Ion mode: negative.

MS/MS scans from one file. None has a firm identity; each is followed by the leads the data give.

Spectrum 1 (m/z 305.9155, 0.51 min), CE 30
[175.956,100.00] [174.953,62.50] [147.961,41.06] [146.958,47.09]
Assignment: Likely inorganic or metal-containing ion.

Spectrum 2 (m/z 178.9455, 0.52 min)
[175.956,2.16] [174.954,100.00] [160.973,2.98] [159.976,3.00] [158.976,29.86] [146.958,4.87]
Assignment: Likely inorganic or metal-containing ion. A better scan would help confirm this.

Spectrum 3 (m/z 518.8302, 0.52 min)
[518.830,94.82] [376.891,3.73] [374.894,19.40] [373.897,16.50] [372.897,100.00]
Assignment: Likely inorganic or metal-containing ion. A better scan would help confirm this.

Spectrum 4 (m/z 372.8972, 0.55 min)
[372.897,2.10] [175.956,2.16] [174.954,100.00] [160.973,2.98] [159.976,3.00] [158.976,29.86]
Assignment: Likely inorganic or metal-containing ion.

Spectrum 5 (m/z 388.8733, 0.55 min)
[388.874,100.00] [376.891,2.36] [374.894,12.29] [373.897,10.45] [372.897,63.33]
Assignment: Likely inorganic or metal-containing ion. A better scan would help confirm this.

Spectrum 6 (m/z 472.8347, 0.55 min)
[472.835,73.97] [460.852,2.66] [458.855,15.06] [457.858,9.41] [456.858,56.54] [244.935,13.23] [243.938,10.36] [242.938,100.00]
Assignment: Likely inorganic or metal-containing ion.

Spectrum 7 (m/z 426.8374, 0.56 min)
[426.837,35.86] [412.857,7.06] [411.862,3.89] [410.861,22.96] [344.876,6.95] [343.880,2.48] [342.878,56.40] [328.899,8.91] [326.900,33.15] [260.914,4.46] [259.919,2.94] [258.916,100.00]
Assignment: Likely inorganic or metal-containing ion.

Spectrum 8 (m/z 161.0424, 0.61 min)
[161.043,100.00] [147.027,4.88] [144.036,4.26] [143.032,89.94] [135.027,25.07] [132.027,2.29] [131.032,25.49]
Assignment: Mass differences fit H2O to 143.032, CH2O to 131.032. No formula scored well. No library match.

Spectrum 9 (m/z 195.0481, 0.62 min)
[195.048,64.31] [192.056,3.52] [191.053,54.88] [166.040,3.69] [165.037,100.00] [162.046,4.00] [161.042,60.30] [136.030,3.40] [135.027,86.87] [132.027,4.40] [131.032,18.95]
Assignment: Mass differences fit CH2O to 165.037, C2H4O2 to 135.027. Formula candidates: C10H11O2S- 0.63. If right, neutral C10H12O2S, [M-H]-. If C10H11O2S-: main product ions: 165.037 C9H9OS-, 135.027 C8H7S-. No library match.

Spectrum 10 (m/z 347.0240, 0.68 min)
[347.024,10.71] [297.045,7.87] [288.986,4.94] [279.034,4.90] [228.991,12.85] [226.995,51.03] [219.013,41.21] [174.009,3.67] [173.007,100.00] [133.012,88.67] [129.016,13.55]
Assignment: Ion formula probably C12H11O12-. Much of the strong signal is not assigned to this ion.

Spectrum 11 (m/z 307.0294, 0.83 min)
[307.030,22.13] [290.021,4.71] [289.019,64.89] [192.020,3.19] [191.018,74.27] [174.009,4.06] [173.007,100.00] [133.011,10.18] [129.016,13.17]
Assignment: Ion C10H11O11-, likely [M-H]- of C10H12O11; structure open.
Peak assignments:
  307.030: C10H11O11- precursor
  289.019: C10H9O10-
  191.018: C6H7O7-
  173.007: C6H5O6-
Structure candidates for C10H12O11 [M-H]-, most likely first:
  O=C(O)CC(O)C(=O)OC(CC(=O)O)(CC(=O)O)C(=O)O, p=0.26
  2-(1,2-dicarboxyethoxy)propane-1,2,3-tricarboxylic acid, O=C(O)CC(OC(CC(=O)O)(CC(=O)O)C(=O)O)C(=O)O, p=0.13
  O=C(O)CC(O)C(=O)OC(C(=O)O)C(CC(=O)O)C(=O)O, p=0.10
  O=C(O)CC(CC(=O)O)(OC(=O)CC(O)C(=O)O)C(=O)O, p=0.10
  1-(1,2-dicarboxyethoxy)propane-1,2,3-tricarboxylic acid, O=C(O)CC(OC(C(=O)O)C(CC(=O)O)C(=O)O)C(=O)O, p=0.09
  something else, p=0.32

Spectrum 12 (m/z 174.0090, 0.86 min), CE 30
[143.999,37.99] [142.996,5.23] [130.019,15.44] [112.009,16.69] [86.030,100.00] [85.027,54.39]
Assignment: Mass differences fit CO2 to 130.019. No formula scored well. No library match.

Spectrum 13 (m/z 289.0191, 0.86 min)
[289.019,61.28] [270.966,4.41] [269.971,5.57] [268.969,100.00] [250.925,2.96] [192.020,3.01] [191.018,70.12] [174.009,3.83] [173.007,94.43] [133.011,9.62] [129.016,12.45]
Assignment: Ion formula probably C10H9O10-.
Peak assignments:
  289.019: C10H9O10- precursor
  191.018: C6H7O7-
  173.007: C6H5O6-
Structure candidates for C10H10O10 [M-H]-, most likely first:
  O=C(O)C=CC(=O)OC(=O)CC(O)(CC(=O)O)C(=O)O, p=0.30
  O=C(O)C=CC(=O)OC(CC(=O)O)(CC(=O)O)C(=O)O, p=0.12
  O=C(O)C=CC(=O)OC(O)(CO)C1OC(=O)C(O)=C1O, p=0.10
  1,4,7,10,13-pentaoxacyclopentadecane-2,5,8,11,14-pentone, O=C1COC(=O)COC(=O)COC(=O)COC(=O)CO1, p=0.07
  something else, p=0.41

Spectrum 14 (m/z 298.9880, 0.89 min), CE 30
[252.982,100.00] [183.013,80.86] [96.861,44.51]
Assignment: Ion formula probably C13H9Cl2O4-. Much of the strong signal is not assigned to this ion.

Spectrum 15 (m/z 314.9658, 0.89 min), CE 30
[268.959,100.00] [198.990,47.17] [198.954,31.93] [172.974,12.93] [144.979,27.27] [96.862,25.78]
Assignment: Likely inorganic or metal-containing ion.
